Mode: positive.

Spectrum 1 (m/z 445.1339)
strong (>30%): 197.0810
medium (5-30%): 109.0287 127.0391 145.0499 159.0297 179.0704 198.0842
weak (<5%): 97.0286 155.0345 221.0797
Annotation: Ion C19H25O12+, likely [M+H]+ of C19H24O12; structure open. RT = 4.2 min.
Fragment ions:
m/z 97.0286 C5H5O2+
m/z 109.0287 C6H5O2+
m/z 127.0391 C6H7O3+
m/z 145.0499 C6H9O4+
m/z 159.0297 C6H7O5+
m/z 179.0704 C10H11O3+
m/z 197.0810 C10H13O4+

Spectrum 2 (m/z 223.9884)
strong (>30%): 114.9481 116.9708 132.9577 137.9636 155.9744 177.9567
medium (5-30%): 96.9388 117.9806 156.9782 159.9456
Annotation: Reads as inorganic or metal-containing ion. RT = 13.2 min

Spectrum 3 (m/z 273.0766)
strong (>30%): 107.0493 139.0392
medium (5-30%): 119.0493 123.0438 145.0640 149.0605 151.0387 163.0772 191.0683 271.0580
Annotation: Ion C15H13O5+, likely [M+H]+ of C15H12O5; structure open. RT = 3.5 min.
Fragment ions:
m/z 107.0493 C7H7O+
m/z 119.0493 C8H7O+
m/z 123.0438 C7H7O2+
m/z 139.0392 C7H7O3+
m/z 145.0640 C10H9O+
m/z 149.0605 C9H9O2+
m/z 151.0387 C8H7O3+

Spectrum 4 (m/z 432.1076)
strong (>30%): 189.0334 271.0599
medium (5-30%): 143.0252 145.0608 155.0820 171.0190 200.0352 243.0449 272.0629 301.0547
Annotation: Small ions: 155.0820 C7H11N2O2+, 145.0608 C5H9N2O3+. RT = 1.1 min

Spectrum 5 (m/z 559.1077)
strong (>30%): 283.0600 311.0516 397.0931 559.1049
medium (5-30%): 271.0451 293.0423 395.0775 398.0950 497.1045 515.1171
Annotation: Ion C24H24NaO14+, likely [M+Na]+ of C24H24O14; structure open. Another ion of the same compound would help confirm this. RT = 3.5 min.
Fragment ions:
m/z 271.0451 C11H11O8+
m/z 283.0600 C16H11O5+
m/z 293.0423 C15H10NaO5+
m/z 311.0516 C15H12NaO6+
m/z 395.0775 C21H15O8+
m/z 397.0931 C21H17O8+
m/z 497.1045 C23H22NaO11+ (CH2O3 lost)
m/z 515.1171 C23H24NaO12+ (CO2 lost)
m/z 559.1049 precursor

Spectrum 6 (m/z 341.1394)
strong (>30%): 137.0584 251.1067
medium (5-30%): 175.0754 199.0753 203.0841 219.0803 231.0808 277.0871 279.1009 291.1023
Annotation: Ion formula C20H21O5+; adduct and structure open. RT = 4.4 min.
Structure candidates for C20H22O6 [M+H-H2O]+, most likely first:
Dehydrodiconiferyl alcohol, COc1cc(C2Oc3c(OC)cc(C=CCO)cc3C2CO)ccc1O: 0.08
COc1cc(C2Oc3cc(C=CCO)cc(OC)c3C2CO)ccc1O: 0.03
other: 0.89
Fragment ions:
m/z 175.0754 C11H11O2+
m/z 199.0753 C13H11O2+
m/z 219.0803 C16H11O+
m/z 231.0808 C17H11O+
m/z 251.1067 C17H15O2+ (C3H6O3 lost)
m/z 277.0871 C18H13O3+ (C2H8O2 lost)
m/z 279.1009 C18H15O3+ (C2H6O2 lost)
m/z 291.1023 C19H15O3+ (CH6O2 lost)

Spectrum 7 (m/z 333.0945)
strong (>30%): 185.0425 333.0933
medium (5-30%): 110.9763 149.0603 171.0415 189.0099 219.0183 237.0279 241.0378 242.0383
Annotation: Ion C15H18NaO7+, likely [M+Na]+ of C15H18O7; structure open. RT = 3.8 min.
Structure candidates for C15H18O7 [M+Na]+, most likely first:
1-O-trans-cinnamoyl-beta-D-glucopyranose, O=C(C=Cc1ccccc1)OC1OC(CO)C(O)C(O)C1O: 0.29
other: 0.71
Fragment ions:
m/z 149.0603 C9H9O2+
m/z 171.0415 C9H8NaO2+
m/z 185.0425 C6H10NaO5+
m/z 333.0933 precursor

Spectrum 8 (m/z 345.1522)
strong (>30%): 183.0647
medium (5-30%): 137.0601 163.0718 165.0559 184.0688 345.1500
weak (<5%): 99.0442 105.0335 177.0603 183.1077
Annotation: Ion C14H26NaO8+, likely [M+Na]+ of C14H26O8; structure open. Class: Fatty Acyls. A better scan would help confirm this. RT = 3.8 min.
Structure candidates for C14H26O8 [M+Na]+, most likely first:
CCCCCC(CC(=O)O)OC1OC(CO)C(O)C(O)C1O: 0.13
other: 0.87
Fragment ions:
m/z 137.0601 C8H9O2+
m/z 183.0647 C9H11O4+
m/z 345.1500 precursor

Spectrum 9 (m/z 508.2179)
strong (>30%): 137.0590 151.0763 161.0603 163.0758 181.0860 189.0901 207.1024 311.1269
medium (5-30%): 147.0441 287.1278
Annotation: Ion C25H34NO10+, likely [M+NH4]+ of C25H30O10; structure open. RT = 3.7 min.
Fragment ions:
m/z 137.0590 C8H9O2+
m/z 147.0441 C9H7O2+
m/z 151.0763 C9H11O2+
m/z 161.0603 C10H9O2+
m/z 163.0758 C10H11O2+
m/z 181.0860 C10H13O3+
m/z 189.0901 C12H13O2+
m/z 207.1024 C12H15O3+
m/z 287.1278 C17H19O4+
m/z 311.1269 C19H19O4+

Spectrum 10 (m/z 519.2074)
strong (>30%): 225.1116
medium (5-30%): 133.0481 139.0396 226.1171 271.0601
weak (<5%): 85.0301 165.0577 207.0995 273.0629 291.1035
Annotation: Ion formula probably C23H35O13+. RT = 4.5 min.
Fragment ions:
m/z 139.0396 C7H7O3+
m/z 225.1116 C12H17O4+
m/z 271.0601 C15H11O5+

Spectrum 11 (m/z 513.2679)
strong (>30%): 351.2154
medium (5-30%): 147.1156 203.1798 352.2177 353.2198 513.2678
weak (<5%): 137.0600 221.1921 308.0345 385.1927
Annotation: Ion C24H42NaO10+, likely [M+Na]+ of C24H42O10; structure open. RT = 4.5 min.
Fragment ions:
m/z 203.1798 C15H23+
m/z 351.2154 C18H32NaO5+
m/z 513.2678 precursor

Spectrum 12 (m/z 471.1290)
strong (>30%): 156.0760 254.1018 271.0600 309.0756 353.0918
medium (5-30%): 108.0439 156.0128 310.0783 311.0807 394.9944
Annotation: Losses from the precursor: C6H10O5 to 309.0756. RT = 3.7 min

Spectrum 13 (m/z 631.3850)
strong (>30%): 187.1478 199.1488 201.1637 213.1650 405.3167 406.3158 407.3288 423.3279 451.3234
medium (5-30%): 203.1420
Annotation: Ion formula C36H55O9+; adduct and structure open. RT = 4.5 min

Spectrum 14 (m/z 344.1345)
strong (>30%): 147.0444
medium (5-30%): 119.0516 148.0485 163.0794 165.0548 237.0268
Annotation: [M+NH4]+ of C15H18O8; a weak lead is Coumaroyl Hexoside, O=C(C=Cc1ccc(O)cc1)OC1OC(CO)C(O)C(O)C1O or something close to it. Class: Cinnamic acids and derivatives. RT = 2.5 min.
Structure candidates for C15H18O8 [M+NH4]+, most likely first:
Coumaroyl Hexoside, O=C(C=Cc1ccc(O)cc1)OC1OC(CO)C(O)C(O)C1O: 0.56
O=C(C=Cc1ccccc1O)OC1OC(CO)C(O)C(O)C1O: 0.05
O=C(C=Cc1ccc(O)cc1)OCC1OC(O)C(O)C(O)C1O: 0.04
O=C(O)C=Cc1ccc(OC2OC(CO)C(O)C(O)C2O)cc1: 0.04
other: 0.31
Fragment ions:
m/z 147.0444 C9H7O2+
m/z 165.0548 C9H9O3+

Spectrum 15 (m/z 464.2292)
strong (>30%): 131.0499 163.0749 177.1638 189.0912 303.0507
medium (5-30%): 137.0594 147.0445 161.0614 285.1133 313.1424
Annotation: No annotation. RT = 4.2 min

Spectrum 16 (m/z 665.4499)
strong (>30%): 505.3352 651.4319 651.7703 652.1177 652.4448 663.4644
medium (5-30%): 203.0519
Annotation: Ion formula probably C42H64O4P+. The selected precursor is its M+2 isotope peak. RT = 11.8 min

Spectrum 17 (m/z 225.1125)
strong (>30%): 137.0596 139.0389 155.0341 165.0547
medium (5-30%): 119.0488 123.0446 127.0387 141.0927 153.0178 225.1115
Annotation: [M+H]+ of C12H16O4; best candidate, uncertain: 2,4,6-trihydroxyphenylhexan-1-one, CCCCCC(=O)c1c(O)cc(O)cc1O. Class: Organooxygen compounds. RT = 4.7 min.
Structure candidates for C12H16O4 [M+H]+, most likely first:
2,4,6-trihydroxyphenylhexan-1-one, CCCCCC(=O)c1c(O)cc(O)cc1O: 0.62
other: 0.38
Fragment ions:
m/z 119.0488 C8H7O+
m/z 123.0446 C7H7O2+
m/z 127.0387 C6H7O3+ (C6H10O lost)
m/z 137.0596 C8H9O2+ (C4H8O2 lost)
m/z 139.0389 C7H7O3+ (C5H10O lost)
m/z 153.0178 C7H5O4+ (C5H12 lost)
m/z 155.0341 C7H7O4+ (C5H10 lost)
m/z 165.0547 C9H9O3+ (C3H8O lost)
m/z 225.1115 precursor

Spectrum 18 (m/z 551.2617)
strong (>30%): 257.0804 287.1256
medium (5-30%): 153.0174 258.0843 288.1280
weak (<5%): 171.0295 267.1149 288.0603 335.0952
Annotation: Ion formula probably C30H40NaO8+. RT = 4.5 min.
Fragment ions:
m/z 153.0174 C7H5O4+
m/z 257.0804 C15H13O4+
m/z 287.1256 C15H20NaO4+

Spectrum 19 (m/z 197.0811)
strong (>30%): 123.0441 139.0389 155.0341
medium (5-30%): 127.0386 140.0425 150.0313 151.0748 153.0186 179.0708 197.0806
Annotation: [M+H]+ of C10H12O4; best candidate, uncertain: 1-(2,4,6-trihydroxyphenyl)butan-1-one, CCCC(=O)c1c(O)cc(O)cc1O. Class: Organooxygen compounds. RT = 3.9 min.
Structure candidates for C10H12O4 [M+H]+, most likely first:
1-(2,4,6-trihydroxyphenyl)butan-1-one, CCCC(=O)c1c(O)cc(O)cc1O: 0.53
2',4',5'-Trihydroxybutyrophenone, CCCC(=O)c1cc(O)c(O)cc1O: 0.17
1-(2,3,5-trihydroxyphenyl)butan-1-one, CCCC(=O)c1cc(O)cc(O)c1O: 0.03
1-(2,3,4-trihydroxyphenyl)butan-1-one, CCCC(=O)c1ccc(O)c(O)c1O: 0.03
other: 0.24
Fragment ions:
m/z 123.0441 C7H7O2+ (C3H6O2 lost)
m/z 127.0386 C6H7O3+ (C4H6O lost)
m/z 139.0389 C7H7O3+ (C3H6O lost)
m/z 150.0313 C8H6O3+•
m/z 151.0748 C9H11O2+ (CH2O2 lost)
m/z 153.0186 C7H5O4+ (C3H8 lost)
m/z 155.0341 C7H7O4+ (C3H6 lost)
m/z 179.0708 C10H11O3+ (H2O lost)
m/z 197.0806 precursor

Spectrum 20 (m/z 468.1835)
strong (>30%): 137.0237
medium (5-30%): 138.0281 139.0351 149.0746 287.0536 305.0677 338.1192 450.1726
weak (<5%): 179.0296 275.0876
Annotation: Losses from the precursor: H2O to 450.1726. Formula candidates: C18H34N3O7S2+ 0.13. RT = 3.1 min

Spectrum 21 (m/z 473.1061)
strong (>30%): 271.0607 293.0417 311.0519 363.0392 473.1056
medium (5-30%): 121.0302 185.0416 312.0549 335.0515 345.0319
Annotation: Ion C21H22NaO11+, likely [M+Na]+ of C21H22O11; structure open. RT = 3.4 min.
Fragment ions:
m/z 185.0416 C6H10NaO5+
m/z 271.0607 C15H11O5+
m/z 293.0417 C15H10NaO5+
m/z 311.0519 C15H12NaO6+
m/z 335.0515 C17H12NaO6+
m/z 473.1056 precursor

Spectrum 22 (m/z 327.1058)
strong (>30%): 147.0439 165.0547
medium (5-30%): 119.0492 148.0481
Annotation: Likely Coumaroyl Hexoside, O=C(C=Cc1ccc(O)cc1)OC1OC(CO)C(O)C(O)C1O or a close isomer (C15H18O8, [M+H]+). Class: Cinnamic acids and derivatives. RT = 2.1 min.
Structure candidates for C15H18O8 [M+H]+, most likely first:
Coumaroyl Hexoside, O=C(C=Cc1ccc(O)cc1)OC1OC(CO)C(O)C(O)C1O: 0.22
O=C(O)C=Cc1ccc(OC2OC(CO)C(O)C(O)C2O)cc1: 0.07
O=C(C=Cc1ccccc1O)OC1OC(CO)C(O)C(O)C1O: 0.04
O=C(C=Cc1ccc(O)cc1)OCC1OC(O)C(O)C(O)C1O: 0.03
O=c1ccc2c(o1)CC(OC1OC(CO)C(O)C(O)C1O)C=C2: 0.03
other: 0.61
Fragment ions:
m/z 119.0492 C8H7O+
m/z 147.0439 C9H7O2+
m/z 165.0547 C9H9O3+

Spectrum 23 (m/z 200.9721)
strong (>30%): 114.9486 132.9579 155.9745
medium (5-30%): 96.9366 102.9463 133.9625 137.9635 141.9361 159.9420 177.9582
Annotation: Reads as inorganic or metal-containing ion. RT = 13.2 min

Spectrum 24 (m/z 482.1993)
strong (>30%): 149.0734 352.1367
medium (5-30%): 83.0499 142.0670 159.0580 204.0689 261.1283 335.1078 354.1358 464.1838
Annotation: Ion C19H36N3O7S2+, likely [M+H]+ of C19H35N3O7S2; structure open. Class: Carboxylic acids and derivatives. RT = 3.3 min.
Fragment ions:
m/z 83.0499 C5H7O+
m/z 149.0734 C5H13N2OS+
m/z 159.0580 C6H11N2OS+
m/z 204.0689 C8H14NO3S+
m/z 352.1367 C13H26N3O4S2+
m/z 354.1358 C17H24NO5S+

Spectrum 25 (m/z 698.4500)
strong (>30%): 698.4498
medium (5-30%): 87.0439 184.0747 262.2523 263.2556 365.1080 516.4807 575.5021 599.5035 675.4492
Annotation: Small ions: 87.0439 C4H7O2+. RT = 10.0 min

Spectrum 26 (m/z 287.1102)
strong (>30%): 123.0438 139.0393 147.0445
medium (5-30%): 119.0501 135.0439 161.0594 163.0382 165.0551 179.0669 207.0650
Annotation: Small ions: 123.0438 C7H7O2+. Formula candidates: C11H20NaO7+ 0.41. RT = 1.7 min

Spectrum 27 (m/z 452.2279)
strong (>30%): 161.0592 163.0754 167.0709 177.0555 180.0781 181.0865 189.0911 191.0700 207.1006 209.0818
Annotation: Ion C23H34NO8+, likely [M+NH4]+ of C23H30O8; structure open. RT = 3.6 min.
Fragment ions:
m/z 161.0592 C10H9O2+
m/z 163.0754 C10H11O2+
m/z 167.0709 C9H11O3+
m/z 177.0555 C10H9O3+
m/z 180.0781 C10H12O3+•
m/z 181.0865 C10H13O3+
m/z 189.0911 C12H13O2+
m/z 191.0700 C11H11O3+
m/z 209.0818 C11H13O4+

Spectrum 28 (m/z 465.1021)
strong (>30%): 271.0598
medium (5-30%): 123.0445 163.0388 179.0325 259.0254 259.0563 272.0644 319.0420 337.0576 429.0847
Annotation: Ion formula C21H21O12+; adduct and structure open. A better scan would help confirm this. RT = 1.9 min.
Fragment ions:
m/z 123.0445 C7H7O2+
m/z 163.0388 C9H7O3+
m/z 271.0598 C15H11O5+

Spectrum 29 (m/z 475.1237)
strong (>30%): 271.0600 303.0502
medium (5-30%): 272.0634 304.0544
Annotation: [M+H]+ of C23H22O11; a weak lead is Acetylgenistin, CC(=O)OCC1OC(Oc2cc(O)c3c(=O)c(-c4ccc(O)cc4)coc3c2)C(O)C(O)C1O or something close to it. RT = 3.8 min.
Structure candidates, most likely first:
Acetylgenistin, CC(=O)OCC1OC(Oc2cc(O)c3c(=O)c(-c4ccc(O)cc4)coc3c2)C(O)C(O)C1O as [M+H]+: 0.16
Pelargonidin 3-(6''-acetylglucoside), CC(=O)OCC1OC(Oc2cc3c(O)cc(O)cc3[o+]c2-c2ccc(O)cc2)C(O)C(O)C1O as [M]+: 0.06
CC(=O)OCC1OC(Oc2ccc3occ(-c4ccc(O)cc4)c(=O)c3c2O)C(O)C(O)C1O as [M+H]+: 0.04
other: 0.74
Fragment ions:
m/z 271.0600 C15H11O5+
m/z 303.0502 C15H11O7+

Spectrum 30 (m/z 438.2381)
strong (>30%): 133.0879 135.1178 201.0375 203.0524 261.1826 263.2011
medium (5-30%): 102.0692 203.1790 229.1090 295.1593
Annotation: No annotation. RT = 4.3 min

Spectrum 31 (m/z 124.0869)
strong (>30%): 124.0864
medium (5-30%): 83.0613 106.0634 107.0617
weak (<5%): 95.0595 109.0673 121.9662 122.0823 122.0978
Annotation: Ion formula probably C6H10N3+. RT = 13.1 min

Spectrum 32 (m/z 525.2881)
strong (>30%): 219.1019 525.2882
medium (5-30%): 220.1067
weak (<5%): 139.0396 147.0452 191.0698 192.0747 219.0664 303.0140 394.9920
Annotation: [M+Na]+ of C22H46O12; best candidate, uncertain: undecaethylene glycol, OCCOCCOCCOCCOCCOCCOCCOCCOCCOCCOCCO. Another ion of the same compound would help confirm this. RT = 3.7 min.
Fragment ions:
m/z 139.0396 C7H7O3+
m/z 191.0698 C11H11O3+
m/z 219.1019 C13H15O3+
m/z 525.2882 precursor

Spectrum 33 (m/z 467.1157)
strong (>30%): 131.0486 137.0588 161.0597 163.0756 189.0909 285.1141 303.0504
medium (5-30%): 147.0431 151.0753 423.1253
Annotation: Ion C19H24NaO12+, likely [M+Na]+ of C19H24O12; structure open. Another ion of the same compound would help confirm this. RT = 4.2 min.
Fragment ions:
m/z 131.0486 C9H7O+
m/z 137.0588 C8H9O2+
m/z 147.0431 C9H7O2+
m/z 151.0753 C9H11O2+
m/z 161.0597 C10H9O2+
m/z 163.0756 C10H11O2+
m/z 189.0909 C12H13O2+
m/z 423.1253 C18H24NaO10+ (CO2 lost)

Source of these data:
Source given for the study: food metagenome
Mass spectrometer: maXis
Sample metadata: material: strawberry, self picked from field, washed and refrigerated; method: dilution 1x
Title: GFOP - subsets - Qemistree
